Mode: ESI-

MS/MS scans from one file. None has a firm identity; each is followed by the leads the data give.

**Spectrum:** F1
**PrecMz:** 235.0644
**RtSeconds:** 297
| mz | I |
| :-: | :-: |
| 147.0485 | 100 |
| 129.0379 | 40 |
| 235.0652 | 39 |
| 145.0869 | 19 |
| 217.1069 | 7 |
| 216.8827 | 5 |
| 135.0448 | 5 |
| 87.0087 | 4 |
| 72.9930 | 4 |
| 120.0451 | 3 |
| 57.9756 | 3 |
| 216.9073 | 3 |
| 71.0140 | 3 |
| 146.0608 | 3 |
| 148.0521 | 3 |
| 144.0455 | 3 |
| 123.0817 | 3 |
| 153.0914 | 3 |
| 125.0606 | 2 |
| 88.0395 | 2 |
Ranked ion formulas (unconfirmed): C9H15O5S- (score 0.59, explains 67%). The first would be C9H16O5S as [M-H]-. If C9H15O5S-: peaks explained: 147.0485 C6H11O2S-, 145.0869 C7H13O3-, 135.0448 C8H7O2-, 129.0379 C6H9OS-, 87.0087 C3H3O3-, 72.9930 C2HO3-. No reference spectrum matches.

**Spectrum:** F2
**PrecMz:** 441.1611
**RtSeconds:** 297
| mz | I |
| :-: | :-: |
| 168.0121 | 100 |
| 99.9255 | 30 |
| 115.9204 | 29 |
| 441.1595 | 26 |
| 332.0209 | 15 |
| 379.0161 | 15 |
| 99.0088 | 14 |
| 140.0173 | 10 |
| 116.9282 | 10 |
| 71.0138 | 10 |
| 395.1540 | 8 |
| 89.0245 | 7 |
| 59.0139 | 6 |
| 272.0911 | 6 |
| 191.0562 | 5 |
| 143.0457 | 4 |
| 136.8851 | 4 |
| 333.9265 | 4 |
Fragments with one fitting formula: 99.0088 C4H3O3-, 89.0245 C3H5O3-, 71.0138 C3H3O2-, 59.0139 C2H3O2-. Ranked ion formulas (unconfirmed): C21H30ClN2O4S- (score 0.12, explains 45%). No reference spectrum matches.

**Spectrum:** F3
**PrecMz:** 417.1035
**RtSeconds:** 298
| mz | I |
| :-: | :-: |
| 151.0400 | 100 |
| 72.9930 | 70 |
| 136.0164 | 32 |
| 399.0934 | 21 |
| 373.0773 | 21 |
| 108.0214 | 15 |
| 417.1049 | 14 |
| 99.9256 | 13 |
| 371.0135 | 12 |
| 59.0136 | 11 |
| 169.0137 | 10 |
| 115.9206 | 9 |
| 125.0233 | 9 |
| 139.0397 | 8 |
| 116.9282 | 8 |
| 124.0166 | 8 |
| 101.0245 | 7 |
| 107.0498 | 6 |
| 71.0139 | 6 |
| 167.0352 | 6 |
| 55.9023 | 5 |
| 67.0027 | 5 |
Tentative composition C17H21O12-.
Annotated peaks: 417.1049 = precursor | 399.0934 = C17H19O11- (loss of H2O) | 373.0773 = C15H17O11- (loss of C2H4O) | 169.0137 = C7H5O5- | 167.0352 = C8H7O4- | 151.0400 = C8H7O3- | 139.0397 = C7H7O3- | 136.0164 = C7H4O3-• | 125.0233 = C6H5O3- | 108.0214 = C6H4O2-• | 107.0498 = C7H7O- | 101.0245 = C4H5O3- | 72.9930 = C2HO3- | 71.0139 = C3H3O2- | 67.0027 = H3O4- | 59.0136 = C2H3O2-

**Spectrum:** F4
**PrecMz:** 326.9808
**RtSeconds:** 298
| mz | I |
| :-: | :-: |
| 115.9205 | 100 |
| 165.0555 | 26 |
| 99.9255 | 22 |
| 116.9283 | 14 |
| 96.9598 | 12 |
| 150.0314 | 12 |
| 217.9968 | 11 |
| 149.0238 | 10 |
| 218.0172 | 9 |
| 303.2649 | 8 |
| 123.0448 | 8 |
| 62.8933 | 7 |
Fragments with one fitting formula: 149.0238 C8H5O3-, 123.0448 C7H7O2-. No formula scored well. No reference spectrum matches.

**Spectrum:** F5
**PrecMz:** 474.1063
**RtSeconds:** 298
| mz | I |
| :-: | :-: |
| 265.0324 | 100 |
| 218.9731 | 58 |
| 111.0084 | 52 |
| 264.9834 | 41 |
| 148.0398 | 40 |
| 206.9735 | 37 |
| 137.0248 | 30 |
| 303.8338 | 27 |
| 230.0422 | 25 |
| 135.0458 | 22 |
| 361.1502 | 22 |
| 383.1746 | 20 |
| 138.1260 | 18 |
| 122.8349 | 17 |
Fragments with one fitting formula: 148.0398 C8H6NO2-, 111.0084 C5H3O3-. No formula scored well. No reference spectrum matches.

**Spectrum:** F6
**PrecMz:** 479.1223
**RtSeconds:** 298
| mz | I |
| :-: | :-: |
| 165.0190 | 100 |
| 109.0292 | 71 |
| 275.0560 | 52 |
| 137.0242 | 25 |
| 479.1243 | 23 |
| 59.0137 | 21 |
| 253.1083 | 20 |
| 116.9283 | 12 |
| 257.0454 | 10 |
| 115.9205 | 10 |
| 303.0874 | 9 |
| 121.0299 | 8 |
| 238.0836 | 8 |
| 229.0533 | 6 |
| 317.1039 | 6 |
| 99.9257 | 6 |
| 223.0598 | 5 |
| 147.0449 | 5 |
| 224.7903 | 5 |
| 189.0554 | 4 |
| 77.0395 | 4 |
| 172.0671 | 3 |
Fragments with one fitting formula: 109.0292 C6H5O2-, 59.0137 C2H3O2-. No formula scored well. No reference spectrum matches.

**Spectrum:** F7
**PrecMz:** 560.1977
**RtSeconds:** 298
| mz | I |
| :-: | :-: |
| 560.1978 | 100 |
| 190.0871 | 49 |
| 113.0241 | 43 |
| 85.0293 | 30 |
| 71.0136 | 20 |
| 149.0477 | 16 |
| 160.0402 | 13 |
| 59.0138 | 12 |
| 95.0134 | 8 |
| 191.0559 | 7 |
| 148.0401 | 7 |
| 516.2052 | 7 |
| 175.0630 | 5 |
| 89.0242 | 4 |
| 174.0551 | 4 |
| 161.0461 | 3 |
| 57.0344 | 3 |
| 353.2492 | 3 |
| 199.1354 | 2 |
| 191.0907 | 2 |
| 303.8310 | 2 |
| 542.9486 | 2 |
Fragments with one fitting formula: 113.0241 C5H5O3-, 95.0134 C5H3O2-, 89.0242 C3H5O3-, 85.0293 C4H5O2-, 71.0136 C3H3O2-, 59.0138 C2H3O2-, 57.0344 C3H5O-. Commonly read as 113.0241 (hexuronic acid or hexose fragment), though other structures fit. No formula scored well. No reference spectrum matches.

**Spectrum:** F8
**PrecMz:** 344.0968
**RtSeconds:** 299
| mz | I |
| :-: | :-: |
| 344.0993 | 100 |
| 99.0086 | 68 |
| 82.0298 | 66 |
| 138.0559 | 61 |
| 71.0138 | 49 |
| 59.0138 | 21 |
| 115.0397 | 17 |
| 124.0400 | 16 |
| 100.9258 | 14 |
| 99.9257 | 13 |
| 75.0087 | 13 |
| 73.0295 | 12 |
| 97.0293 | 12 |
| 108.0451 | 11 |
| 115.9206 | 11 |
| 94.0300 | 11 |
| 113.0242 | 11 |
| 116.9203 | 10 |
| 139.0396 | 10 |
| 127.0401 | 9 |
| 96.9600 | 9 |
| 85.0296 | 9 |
Fragments with one fitting formula: 139.0396 C7H7O3-, 138.0559 C7H8NO2-, 127.0401 C6H7O3-, 124.0400 C6H6NO2-, 115.0397 C5H7O3-, 113.0242 C5H5O3-, 108.0451 C6H6NO-, 99.0086 C4H3O3-, 97.0293 C5H5O2-, 94.0300 C5H4NO-, 85.0296 C4H5O2-, 82.0298 C4H4NO-, 75.0087 C2H3O3-, 73.0295 C3H5O2-, 71.0138 C3H3O2-, 59.0138 C2H3O2-. Commonly read as 113.0242 (hexuronic acid or hexose fragment), though other structures fit. No formula scored well. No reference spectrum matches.

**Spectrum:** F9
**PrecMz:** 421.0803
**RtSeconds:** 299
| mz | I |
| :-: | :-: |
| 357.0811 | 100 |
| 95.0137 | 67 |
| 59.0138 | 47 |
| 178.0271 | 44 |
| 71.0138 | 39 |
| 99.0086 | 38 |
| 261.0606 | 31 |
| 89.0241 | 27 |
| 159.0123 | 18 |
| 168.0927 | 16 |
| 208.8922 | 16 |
Fragments with one fitting formula: 99.0086 C4H3O3-, 95.0137 C5H3O2-, 89.0241 C3H5O3-, 71.0138 C3H3O2-, 59.0138 C2H3O2-. Commonly read as 89.0241 (lactate), though other structures fit. Ranked ion formulas (unconfirmed): C16H21O11S- (score 0.41, explains 88%). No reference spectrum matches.

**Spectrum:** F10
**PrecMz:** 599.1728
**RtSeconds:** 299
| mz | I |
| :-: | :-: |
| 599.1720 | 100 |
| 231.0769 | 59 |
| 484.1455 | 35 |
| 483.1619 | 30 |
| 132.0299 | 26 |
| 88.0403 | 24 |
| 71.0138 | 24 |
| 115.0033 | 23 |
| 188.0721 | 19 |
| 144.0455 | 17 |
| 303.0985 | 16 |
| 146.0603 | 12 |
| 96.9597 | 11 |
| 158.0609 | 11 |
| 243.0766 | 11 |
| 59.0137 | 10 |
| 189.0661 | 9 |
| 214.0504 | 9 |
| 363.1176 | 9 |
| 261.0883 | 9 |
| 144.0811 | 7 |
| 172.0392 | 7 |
Fragments with one fitting formula: 115.0033 C4H3O4-, 88.0403 C3H6NO2-, 71.0138 C3H3O2-, 59.0137 C2H3O2-. No formula scored well. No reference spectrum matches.

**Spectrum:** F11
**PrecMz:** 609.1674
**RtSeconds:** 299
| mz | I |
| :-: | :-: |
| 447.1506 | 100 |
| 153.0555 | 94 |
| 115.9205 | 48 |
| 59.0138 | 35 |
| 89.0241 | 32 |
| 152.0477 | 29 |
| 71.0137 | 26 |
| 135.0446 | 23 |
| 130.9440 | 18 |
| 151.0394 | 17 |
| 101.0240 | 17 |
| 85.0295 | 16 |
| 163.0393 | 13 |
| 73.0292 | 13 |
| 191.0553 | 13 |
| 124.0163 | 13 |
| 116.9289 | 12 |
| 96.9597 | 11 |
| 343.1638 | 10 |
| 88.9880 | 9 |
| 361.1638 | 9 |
Fragments with one fitting formula: 153.0555 C8H9O3-, 151.0394 C8H7O3-, 101.0240 C4H5O3-, 89.0241 C3H5O3-, 85.0295 C4H5O2-, 73.0292 C3H5O2-, 71.0137 C3H3O2-, 59.0138 C2H3O2-. Commonly read as 89.0241 (lactate), though other structures fit. No formula scored well. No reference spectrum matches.

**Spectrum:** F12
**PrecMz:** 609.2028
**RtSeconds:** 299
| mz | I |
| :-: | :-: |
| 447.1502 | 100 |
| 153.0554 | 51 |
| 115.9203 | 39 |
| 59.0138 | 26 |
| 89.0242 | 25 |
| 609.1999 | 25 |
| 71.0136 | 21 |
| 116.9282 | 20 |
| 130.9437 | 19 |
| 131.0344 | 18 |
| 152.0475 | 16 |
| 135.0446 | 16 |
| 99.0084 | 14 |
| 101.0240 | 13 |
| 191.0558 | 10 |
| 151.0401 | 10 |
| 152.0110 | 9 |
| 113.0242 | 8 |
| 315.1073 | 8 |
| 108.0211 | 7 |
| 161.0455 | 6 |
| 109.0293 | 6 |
C25H37O17-; most likely C25H38O17 as [M-H]-. No structure assigned.
Annotated peaks: 609.1999 = precursor | 447.1502 = C19H27O12- (loss of C6H10O5) | 315.1073 = C14H19O8- | 191.0558 = C7H11O6- | 161.0455 = C6H9O5- | 153.0554 = C8H9O3- | 152.0475 = C8H8O3-• | 151.0401 = C8H7O3- | 135.0446 = C8H7O2- | 131.0344 = C5H7O4- | 113.0242 = C5H5O3- | 109.0293 = C6H5O2- | 101.0240 = C4H5O3- | 99.0084 = C4H3O3- | 89.0242 = C3H5O3- | 71.0136 = C3H3O2- | 59.0138 = C2H3O2-
Candidates for C25H38O17 [M-H]-, with the chance of each: OCC1OC(OCC2OC(OCCc3ccc(O)c(O)c3)C(O)C(OC3OCC(O)(CO)C3O)C2O)C(O)C(O)C1O: 10% | OCC1OC(O)(c2ccccc2CCOC2OC(COC3(O)OCC(O)C(O)C3O)C(O)C(O)C2O)C(O)C(O)C1O: 3% | other: 87%

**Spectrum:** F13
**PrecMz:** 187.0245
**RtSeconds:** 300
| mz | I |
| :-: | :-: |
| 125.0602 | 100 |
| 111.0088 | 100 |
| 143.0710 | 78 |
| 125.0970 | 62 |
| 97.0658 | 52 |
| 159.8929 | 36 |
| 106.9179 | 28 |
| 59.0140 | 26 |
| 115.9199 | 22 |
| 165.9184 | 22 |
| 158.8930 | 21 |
Tentative composition C7H7O6-. Much of the strong signal is not assigned to this ion.

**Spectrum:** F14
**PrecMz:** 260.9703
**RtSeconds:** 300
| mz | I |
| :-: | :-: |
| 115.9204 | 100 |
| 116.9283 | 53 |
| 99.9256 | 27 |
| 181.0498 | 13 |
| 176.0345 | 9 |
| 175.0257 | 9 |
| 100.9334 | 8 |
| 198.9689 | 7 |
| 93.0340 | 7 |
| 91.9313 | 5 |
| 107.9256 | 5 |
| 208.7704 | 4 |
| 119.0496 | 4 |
Reads as inorganic or metal-containing ion.

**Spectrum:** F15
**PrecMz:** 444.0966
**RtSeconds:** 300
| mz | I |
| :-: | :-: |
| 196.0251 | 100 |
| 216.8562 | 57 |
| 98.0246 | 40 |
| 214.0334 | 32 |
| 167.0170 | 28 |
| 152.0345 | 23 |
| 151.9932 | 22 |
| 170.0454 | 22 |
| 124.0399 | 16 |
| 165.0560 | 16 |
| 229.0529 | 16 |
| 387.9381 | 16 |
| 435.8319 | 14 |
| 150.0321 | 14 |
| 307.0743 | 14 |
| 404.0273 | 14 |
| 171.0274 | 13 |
Fragments with one fitting formula: 170.0454 C7H8NO4-, 124.0399 C6H6NO2-, 98.0246 C4H4NO2-. No formula scored well. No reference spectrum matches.

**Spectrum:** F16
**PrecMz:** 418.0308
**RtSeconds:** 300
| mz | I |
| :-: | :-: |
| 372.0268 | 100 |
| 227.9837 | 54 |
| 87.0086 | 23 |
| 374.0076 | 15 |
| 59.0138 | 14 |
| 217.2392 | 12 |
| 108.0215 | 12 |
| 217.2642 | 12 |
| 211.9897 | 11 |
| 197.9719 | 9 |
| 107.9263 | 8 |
Fragments with one fitting formula: 87.0086 C3H3O3-, 59.0138 C2H3O2-. No formula scored well. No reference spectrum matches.

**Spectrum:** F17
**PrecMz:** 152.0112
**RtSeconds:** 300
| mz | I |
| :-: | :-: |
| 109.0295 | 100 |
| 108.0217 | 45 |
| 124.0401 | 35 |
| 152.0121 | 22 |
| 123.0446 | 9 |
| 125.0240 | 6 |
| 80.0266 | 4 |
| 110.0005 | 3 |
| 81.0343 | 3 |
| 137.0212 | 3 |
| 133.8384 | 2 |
Mass differences fit CO2 to 108.0217. No formula scored well. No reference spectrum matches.

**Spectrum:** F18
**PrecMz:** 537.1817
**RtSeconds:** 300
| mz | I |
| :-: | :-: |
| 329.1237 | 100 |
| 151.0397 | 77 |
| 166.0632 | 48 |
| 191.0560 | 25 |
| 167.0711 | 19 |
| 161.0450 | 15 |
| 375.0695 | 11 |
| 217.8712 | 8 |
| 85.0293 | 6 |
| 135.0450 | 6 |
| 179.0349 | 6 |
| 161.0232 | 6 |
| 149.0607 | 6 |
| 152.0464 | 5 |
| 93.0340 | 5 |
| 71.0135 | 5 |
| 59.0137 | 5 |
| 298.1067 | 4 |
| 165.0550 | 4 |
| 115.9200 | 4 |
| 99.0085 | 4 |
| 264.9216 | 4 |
Tentative composition C22H33O15-.
Annotated peaks: 329.1237 = C15H21O8- | 191.0560 = C7H11O6- | 179.0349 = C9H7O4- | 167.0711 = C9H11O3- | 166.0632 = C9H10O3-• | 161.0450 = C6H9O5- | 161.0232 = C9H5O3- | 151.0397 = C8H7O3- | 149.0607 = C9H9O2- | 135.0450 = C8H7O2- | 93.0340 = C6H5O- | 85.0293 = C4H5O2- | 71.0135 = C3H3O2- | 59.0137 = C2H3O2-

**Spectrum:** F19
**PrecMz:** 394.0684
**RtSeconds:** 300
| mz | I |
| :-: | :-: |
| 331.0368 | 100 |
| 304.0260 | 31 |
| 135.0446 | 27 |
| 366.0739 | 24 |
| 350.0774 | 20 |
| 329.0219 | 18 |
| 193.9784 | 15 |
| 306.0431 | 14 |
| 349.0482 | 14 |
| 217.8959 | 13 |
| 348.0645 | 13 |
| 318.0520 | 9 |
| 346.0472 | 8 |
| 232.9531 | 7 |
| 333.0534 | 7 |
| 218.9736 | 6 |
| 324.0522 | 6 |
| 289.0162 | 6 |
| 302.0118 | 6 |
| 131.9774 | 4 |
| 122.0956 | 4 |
Mass differences fit CO to 366.0739, CH3NO to 349.0482. Ranked ion formulas (unconfirmed): C17H17FN3O3S2- (score 0.17, explains 79%). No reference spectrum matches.

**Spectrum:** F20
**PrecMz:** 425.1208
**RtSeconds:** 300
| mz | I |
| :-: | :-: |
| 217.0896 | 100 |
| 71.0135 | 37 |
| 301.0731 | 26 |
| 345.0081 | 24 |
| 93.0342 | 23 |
Fragments with one fitting formula: 93.0342 C6H5O-, 71.0135 C3H3O2-. Commonly read as 93.0342 (phenolate), though other structures fit. No formula scored well. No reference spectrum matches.

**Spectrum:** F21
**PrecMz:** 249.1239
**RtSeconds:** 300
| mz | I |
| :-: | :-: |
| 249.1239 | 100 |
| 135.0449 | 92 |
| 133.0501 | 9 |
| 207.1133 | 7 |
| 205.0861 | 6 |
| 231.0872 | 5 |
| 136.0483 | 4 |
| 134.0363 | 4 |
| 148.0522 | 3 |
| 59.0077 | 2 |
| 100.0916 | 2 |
C13H17N2O3-; most likely C13H18N2O3 as [M-H]-. No structure assigned.
Annotated peaks: 249.1239 = precursor | 207.1133 = C11H15N2O2- (loss of C2H2O) | 205.0861 = C12H13O3- (loss of CH4N2) | 135.0449 = C8H7O2- (loss of C5H10N2O)
Candidates for C13H18N2O3 [M-H]-, with the chance of each: Caffeoyl putrescin, NCCCCNC(=O)C=Cc1ccc(O)c(O)c1: 22% | other: 78%

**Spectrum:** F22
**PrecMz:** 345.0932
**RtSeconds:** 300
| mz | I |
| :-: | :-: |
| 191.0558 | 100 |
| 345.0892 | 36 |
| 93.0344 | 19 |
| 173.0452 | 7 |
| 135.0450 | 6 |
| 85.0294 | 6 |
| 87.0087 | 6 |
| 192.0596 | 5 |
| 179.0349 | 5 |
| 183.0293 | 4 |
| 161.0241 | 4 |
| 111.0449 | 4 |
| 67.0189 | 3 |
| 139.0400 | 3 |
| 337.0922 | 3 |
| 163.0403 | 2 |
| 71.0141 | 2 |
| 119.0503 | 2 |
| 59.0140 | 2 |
Fragments with one fitting formula: 173.0452 C7H9O5-, 93.0344 C6H5O-, 87.0087 C3H3O3-, 85.0294 C4H5O2-. Commonly read as 93.0344 (phenolate), though other structures fit. No formula scored well. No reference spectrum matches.
